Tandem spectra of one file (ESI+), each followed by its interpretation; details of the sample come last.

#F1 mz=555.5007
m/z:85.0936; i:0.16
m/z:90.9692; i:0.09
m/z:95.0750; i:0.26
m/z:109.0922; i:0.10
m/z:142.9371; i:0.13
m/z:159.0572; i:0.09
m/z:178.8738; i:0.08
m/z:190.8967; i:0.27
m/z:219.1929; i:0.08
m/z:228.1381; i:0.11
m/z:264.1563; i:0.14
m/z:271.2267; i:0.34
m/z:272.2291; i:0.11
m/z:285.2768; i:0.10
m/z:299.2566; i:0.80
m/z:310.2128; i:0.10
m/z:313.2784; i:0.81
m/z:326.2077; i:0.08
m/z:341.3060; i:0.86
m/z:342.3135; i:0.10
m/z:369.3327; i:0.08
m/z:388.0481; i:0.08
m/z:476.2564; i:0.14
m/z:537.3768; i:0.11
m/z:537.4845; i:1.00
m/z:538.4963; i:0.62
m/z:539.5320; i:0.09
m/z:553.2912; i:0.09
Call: Tentative composition C34H67O5+. Retention time: 8.7 min.
Assigned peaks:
271.2267 = C16H31O3+
285.2768 = C18H37O2+
299.2566 = C18H35O3+
341.3060 = C21H41O3+
369.3327 = C23H45O3+
537.4845 = C34H65O4+ (loss of H2O)

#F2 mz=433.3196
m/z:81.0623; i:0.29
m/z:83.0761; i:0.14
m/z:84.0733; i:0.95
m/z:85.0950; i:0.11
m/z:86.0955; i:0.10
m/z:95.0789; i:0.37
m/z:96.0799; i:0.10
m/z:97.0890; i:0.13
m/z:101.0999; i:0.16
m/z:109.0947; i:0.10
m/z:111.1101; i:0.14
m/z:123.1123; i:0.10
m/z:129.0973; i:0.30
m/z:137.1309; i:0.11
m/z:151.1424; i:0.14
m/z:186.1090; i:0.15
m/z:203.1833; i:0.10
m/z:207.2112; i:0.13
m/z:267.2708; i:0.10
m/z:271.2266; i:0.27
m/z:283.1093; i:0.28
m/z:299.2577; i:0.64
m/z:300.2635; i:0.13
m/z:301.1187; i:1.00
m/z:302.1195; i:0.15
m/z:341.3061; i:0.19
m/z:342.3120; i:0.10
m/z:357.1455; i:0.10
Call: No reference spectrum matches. Formula: undetermined. Fragments with one fitting formula: 86.0955 C5H12N+. Retention time: 8.7 min.

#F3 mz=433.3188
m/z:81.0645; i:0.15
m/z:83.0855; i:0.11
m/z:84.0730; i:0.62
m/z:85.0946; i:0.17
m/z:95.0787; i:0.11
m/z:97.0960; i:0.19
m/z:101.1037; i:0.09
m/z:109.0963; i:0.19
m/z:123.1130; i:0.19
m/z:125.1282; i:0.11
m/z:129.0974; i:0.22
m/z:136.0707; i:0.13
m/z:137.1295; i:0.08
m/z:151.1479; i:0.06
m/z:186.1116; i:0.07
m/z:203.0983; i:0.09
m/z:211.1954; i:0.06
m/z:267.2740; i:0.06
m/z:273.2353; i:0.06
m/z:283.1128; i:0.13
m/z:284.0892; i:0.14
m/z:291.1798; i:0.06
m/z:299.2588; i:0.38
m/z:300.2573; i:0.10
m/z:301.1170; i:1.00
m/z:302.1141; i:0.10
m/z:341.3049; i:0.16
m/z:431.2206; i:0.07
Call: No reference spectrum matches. Formula: undetermined. Fragments with one fitting formula: 151.1479 C11H19+, 83.0855 C6H11+. Retention time: 8.7 min.

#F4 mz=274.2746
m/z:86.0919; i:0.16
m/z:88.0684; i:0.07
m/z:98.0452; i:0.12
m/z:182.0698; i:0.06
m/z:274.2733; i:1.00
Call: Tentative composition C16H36NO2+. Retention time: 8.8 min.

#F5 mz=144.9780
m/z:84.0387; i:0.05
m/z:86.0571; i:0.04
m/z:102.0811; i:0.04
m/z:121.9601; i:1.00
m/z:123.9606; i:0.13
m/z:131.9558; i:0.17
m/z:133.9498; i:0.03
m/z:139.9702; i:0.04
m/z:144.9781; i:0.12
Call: Reads as inorganic or metal-containing ion. A better scan would help confirm this. Confidence 0.75. Retention time: 8.8 min.

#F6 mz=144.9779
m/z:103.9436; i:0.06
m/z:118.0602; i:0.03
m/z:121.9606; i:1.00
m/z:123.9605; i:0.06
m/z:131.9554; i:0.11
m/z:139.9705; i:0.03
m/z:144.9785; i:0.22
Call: Reads as inorganic or metal-containing ion. Confidence 0.80. Retention time: 8.8 min.

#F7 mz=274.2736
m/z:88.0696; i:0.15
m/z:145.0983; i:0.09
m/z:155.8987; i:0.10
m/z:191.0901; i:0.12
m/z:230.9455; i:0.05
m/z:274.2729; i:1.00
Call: Tentative composition C16H36NO2+. Retention time: 8.8 min.

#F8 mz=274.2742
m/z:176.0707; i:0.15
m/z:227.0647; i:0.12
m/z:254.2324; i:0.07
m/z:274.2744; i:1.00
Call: Tentative composition C16H36NO2+. Retention time: 8.9 min.

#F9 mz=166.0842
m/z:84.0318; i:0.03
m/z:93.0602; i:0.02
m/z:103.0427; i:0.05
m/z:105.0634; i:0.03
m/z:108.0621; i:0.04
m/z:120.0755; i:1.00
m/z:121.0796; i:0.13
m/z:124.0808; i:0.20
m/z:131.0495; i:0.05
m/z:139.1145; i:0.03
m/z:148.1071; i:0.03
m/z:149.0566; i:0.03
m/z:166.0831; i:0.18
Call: Tentative composition C7H13NNaO2+. A better scan would help confirm this. Retention time: 9.1 min.

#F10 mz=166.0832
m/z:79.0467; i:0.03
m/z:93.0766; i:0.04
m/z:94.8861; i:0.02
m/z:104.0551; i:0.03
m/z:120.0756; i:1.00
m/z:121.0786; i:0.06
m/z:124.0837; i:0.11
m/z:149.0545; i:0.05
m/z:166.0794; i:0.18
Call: Tentative composition C7H13NNaO2+. A better scan would help confirm this. Retention time: 9.1 min.

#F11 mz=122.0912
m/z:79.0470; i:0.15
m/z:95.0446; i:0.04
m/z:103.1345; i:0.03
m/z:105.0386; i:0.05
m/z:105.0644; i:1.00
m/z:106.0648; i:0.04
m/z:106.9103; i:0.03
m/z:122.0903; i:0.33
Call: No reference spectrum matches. Formula: undetermined. Precursor loses NH3 to 105.0644. Fragments with one fitting formula: 105.0644 C3H9N2O2+. Retention time: 9.1 min.

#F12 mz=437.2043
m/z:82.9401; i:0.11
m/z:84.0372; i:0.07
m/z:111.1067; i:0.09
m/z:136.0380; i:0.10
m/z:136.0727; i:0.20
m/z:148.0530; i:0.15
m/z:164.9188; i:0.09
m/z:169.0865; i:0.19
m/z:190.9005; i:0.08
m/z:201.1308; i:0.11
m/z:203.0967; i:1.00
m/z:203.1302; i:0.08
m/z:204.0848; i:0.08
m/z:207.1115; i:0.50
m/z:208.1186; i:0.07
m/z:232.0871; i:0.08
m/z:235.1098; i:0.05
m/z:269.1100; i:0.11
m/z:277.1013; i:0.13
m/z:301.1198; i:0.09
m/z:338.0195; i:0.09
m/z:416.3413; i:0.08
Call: Tentative composition C20H29N4O7+. A better scan would help confirm this. Retention time: 9.2 min.

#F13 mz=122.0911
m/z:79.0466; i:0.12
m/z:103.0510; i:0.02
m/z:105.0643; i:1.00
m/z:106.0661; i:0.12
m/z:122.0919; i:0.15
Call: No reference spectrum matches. Formula: undetermined. Precursor loses NH3 to 105.0643. Fragments with one fitting formula: 105.0643 C3H9N2O2+. Retention time: 9.2 min.

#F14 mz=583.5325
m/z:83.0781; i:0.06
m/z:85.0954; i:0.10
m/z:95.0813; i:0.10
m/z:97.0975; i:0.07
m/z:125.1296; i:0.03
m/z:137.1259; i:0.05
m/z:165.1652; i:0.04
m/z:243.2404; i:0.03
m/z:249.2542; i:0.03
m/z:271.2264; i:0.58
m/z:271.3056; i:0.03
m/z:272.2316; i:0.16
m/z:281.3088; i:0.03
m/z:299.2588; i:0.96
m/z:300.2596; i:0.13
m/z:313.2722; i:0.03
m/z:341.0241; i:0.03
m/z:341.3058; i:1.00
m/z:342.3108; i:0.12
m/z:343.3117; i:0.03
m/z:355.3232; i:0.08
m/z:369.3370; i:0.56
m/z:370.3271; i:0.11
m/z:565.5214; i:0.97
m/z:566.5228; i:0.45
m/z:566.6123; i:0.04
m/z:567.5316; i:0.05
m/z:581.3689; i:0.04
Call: Tentative composition C36H71O5+. Retention time: 9.3 min.
Assigned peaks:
271.2264 = C16H31O3+
299.2588 = C18H35O3+
341.3058 = C21H41O3+
369.3370 = C23H45O3+
565.5214 = C36H69O4+ (loss of H2O)

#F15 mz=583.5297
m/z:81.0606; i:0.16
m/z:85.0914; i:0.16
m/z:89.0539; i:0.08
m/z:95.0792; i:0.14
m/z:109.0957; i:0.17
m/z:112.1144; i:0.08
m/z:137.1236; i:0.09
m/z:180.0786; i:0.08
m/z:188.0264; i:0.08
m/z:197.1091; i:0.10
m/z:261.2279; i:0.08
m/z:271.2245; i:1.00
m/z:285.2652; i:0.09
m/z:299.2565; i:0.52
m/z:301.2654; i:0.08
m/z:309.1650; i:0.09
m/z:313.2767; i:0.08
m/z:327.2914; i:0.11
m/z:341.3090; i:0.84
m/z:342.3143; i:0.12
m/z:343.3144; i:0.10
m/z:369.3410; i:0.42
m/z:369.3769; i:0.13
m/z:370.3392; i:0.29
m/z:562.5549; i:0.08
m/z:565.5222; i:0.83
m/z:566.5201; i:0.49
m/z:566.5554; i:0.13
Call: Tentative composition C36H71O5+. Retention time: 9.3 min.

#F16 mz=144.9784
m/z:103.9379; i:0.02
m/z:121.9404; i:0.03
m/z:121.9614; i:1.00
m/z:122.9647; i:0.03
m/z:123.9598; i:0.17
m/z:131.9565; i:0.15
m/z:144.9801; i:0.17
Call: Reads as inorganic or metal-containing ion. Confidence 0.80. Retention time: 9.3 min.

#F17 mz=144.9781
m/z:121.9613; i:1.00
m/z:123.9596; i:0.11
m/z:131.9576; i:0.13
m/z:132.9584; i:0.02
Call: Reads as inorganic or metal-containing ion. A better scan would help confirm this. Confidence 0.71. Retention time: 9.4 min.

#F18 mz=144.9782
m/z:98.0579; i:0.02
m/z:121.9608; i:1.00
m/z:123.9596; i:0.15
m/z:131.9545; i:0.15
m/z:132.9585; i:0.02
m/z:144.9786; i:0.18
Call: Reads as inorganic or metal-containing ion. A better scan would help confirm this. Confidence 0.73. Retention time: 9.4 min.

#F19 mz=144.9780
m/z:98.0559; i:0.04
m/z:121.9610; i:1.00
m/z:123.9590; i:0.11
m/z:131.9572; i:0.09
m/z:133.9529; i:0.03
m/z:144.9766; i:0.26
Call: Reads as inorganic or metal-containing ion. A better scan would help confirm this. Confidence 0.75. Retention time: 9.4 min.

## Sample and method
Species named by the depositors: Homo sapiens
Acquired on: maXis
This injection: medium: tryptic soy broth; extract: SPE, 100% methanol elution; strain: Staphylococcus epidermidis M23864:W2; material: culture supernatant; method: C18 reverse phase, positive ESI, maXis Impact HD; setting: aerobic
Title: HMP cultures full set
Repository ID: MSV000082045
